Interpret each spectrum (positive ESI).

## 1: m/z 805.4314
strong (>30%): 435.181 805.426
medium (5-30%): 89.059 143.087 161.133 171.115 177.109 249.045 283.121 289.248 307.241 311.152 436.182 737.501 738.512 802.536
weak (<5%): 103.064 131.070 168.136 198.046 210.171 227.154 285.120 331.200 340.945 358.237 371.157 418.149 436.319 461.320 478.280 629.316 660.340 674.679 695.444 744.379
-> Fragments with one fitting formula: 161.133 C12H17+, 89.059 C4H9O2+. RT 345 s.

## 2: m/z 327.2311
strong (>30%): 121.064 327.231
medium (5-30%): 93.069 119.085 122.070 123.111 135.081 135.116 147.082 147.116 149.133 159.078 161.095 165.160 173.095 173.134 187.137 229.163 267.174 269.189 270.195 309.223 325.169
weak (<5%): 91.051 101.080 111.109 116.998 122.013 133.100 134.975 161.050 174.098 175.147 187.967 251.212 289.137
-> Ion C22H31O2+, likely [M+H]+ of C22H30O2; structure open. Class: Steroids and steroid derivatives. RT 346 s.
Structure candidates for C22H30O2 [M+H]+, most likely first: CC(C=O)C1CCC2C3CCC4=CC(=O)C=CC4(C)C3CCC12C (0.26); C=CCOC1CCC2C3CCc4cc(OC)ccc4C3CCC12C (0.03); not listed (0.71)
Annotated peaks: 93.069 C7H9+; 119.085 C9H11+; 121.064 C8H9O+; 133.100 C10H13+ (C12H18O2 lost); 135.081 C9H11O+ (C13H20O lost); 135.116 C10H15+ (C12H16O2 lost); 147.116 C11H15+ (C11H16O2 lost); 149.133 C11H17+ (C11H14O2 lost); 161.095 C11H13O+ (C11H18O lost); 173.095 C12H13O+ (C10H18O lost); 175.147 C13H19+ (C9H12O2 lost); 267.174 C19H23O+ (C3H8O lost); 269.189 C19H25O+ (C3H6O lost); 327.231 C22H31O2+ (precursor)

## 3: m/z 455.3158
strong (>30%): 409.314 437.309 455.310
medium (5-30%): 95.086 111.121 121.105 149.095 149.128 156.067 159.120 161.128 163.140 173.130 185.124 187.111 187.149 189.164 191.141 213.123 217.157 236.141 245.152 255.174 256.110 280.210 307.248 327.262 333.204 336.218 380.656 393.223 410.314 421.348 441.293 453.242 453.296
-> Ion formula probably C29H43O4+. RT 360 s.

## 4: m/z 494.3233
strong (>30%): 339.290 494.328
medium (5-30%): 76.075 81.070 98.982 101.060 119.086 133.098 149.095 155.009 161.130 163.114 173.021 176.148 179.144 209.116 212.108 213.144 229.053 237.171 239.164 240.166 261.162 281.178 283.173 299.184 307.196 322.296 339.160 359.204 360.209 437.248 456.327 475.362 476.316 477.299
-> Fragments with one fitting formula: 119.086 C9H11+, 81.070 C6H9+, 76.075 C3H10NO+. RT 360 s.

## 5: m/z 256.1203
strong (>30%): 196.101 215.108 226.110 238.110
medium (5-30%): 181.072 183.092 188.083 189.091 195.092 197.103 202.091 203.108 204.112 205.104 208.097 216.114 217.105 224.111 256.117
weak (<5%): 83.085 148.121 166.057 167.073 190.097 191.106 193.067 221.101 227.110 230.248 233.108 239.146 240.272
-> Tentative formulas, best first: C12H19ClN3O+ (59% of fragment height). Mass differences fit H2O to 238.110, CH2O to 226.110. RT 363 s.

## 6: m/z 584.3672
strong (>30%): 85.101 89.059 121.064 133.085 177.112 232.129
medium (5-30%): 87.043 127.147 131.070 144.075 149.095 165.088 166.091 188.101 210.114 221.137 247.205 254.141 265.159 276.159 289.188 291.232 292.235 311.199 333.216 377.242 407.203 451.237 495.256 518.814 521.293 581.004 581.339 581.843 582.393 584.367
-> Fragments with one fitting formula: 127.147 C9H19+, 89.059 C4H9O2+, 87.043 C4H7O2+, 85.101 C6H13+. Often a marker: 89.059 (polyethylene glycol unit); isomers are possible. RT 374 s.

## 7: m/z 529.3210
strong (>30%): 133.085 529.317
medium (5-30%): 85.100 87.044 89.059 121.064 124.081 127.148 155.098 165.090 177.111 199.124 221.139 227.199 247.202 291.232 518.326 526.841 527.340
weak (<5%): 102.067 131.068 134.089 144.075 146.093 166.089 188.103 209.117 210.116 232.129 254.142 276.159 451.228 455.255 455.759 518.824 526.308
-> Fragments with one fitting formula: 144.075 C5H10N3O2+, 127.148 C9H19+, 89.059 C4H9O2+, 87.044 C4H7O2+, 85.100 C6H13+. Often a marker: 89.059 (polyethylene glycol unit); isomers are possible. RT 375 s.

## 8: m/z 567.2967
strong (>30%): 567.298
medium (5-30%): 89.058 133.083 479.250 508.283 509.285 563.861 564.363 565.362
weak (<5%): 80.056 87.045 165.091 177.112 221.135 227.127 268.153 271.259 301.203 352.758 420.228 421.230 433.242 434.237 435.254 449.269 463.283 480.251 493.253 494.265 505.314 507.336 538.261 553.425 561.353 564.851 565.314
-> Mass differences fit C5H8O4 to 435.254. Fragments with one fitting formula: 89.058 C4H9O2+. Often a marker: 89.058 (polyethylene glycol unit); isomers are possible. RT 400 s.

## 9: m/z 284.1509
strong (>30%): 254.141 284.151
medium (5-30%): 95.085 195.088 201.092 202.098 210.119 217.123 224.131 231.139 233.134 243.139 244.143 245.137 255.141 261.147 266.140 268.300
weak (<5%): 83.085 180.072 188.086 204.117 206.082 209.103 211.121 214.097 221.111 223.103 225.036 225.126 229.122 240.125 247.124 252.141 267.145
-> Tentative formulas, best first: C14H23ClN3O+ (52% of fragment height). Mass differences fit H2O to 266.140, CH2O to 254.141, C2H4O2 to 224.131. Fragments with one fitting formula: 95.085 C7H11+. RT 401 s.

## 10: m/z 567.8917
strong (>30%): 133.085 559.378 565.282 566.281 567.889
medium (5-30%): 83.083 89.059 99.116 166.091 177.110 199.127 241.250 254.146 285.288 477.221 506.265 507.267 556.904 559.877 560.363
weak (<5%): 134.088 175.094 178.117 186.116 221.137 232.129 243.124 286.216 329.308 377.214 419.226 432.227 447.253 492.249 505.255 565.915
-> Fragments with one fitting formula: 99.116 C7H15+, 89.059 C4H9O2+. Often a marker: 89.059 (polyethylene glycol unit); isomers are possible. RT 419 s.

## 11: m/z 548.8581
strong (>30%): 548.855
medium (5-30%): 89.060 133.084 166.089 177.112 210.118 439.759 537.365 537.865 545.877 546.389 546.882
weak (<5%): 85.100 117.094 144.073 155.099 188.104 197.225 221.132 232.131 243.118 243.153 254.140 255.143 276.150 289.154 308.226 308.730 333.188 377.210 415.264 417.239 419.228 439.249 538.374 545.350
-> Fragments with one fitting formula: 89.060 C4H9O2+, 85.100 C6H13+. Often a marker: 89.060 (polyethylene glycol unit); isomers are possible. RT 420 s.

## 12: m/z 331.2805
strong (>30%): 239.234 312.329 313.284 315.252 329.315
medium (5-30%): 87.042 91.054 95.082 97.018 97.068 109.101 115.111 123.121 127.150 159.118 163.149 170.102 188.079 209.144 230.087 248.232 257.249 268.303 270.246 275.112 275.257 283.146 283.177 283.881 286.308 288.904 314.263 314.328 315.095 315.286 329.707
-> Ion formula C19H39O4+; adduct and structure open. A better scan would help confirm this. RT 422 s.

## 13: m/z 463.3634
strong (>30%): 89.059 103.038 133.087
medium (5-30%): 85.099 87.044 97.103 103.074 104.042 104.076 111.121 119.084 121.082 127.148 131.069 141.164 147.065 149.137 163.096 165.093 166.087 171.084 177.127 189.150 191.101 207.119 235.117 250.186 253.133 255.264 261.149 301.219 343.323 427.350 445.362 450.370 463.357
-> Fragments with one fitting formula: 141.164 C10H21+, 127.148 C9H19+, 103.038 C4H7O3+, 89.059 C4H9O2+, 87.044 C4H7O2+. Often a marker: 89.059 (polyethylene glycol unit); isomers are possible. RT 450 s.

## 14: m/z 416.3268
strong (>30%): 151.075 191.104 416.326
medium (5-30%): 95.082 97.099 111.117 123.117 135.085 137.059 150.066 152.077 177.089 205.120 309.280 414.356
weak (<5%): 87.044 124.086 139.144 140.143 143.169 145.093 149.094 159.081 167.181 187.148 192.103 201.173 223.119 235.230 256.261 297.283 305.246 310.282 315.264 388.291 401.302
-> Tentative formulas, best first: C25H42N3O2+ (55% of fragment height). Fragments with one fitting formula: 123.117 C9H15+, 111.117 C8H15+. RT 465 s.

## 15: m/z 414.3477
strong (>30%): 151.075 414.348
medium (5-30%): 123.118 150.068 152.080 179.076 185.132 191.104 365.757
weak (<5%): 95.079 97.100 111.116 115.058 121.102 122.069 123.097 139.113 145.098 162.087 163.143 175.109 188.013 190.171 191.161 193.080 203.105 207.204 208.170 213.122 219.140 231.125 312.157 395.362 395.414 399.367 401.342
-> Tentative formulas, best first: C24H49NO2P+ (41% of fragment height). Fragments with one fitting formula: 111.116 C8H15+. RT 540 s.

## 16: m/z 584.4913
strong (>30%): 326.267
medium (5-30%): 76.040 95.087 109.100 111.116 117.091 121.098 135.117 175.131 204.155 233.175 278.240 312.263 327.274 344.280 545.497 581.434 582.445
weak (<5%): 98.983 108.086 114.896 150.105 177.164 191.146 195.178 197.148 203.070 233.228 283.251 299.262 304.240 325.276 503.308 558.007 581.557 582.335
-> Fragments with one fitting formula: 111.116 C8H15+, 76.040 C2H6NO2+. RT 552 s.

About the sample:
Source: Homo sapiens
Acquired on: maXis impact HD
Preparation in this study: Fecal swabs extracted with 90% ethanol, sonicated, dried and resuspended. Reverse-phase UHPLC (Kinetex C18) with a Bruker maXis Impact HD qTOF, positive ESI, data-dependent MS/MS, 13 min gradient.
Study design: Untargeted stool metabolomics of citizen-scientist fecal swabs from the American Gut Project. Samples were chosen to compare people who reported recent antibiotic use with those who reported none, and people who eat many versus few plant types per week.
Extract: 90% ethanol-water
Method: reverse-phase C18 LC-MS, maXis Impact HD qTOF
Material: stool (fecal swab)
Title: American Gut Phase 1 - Metabolomics
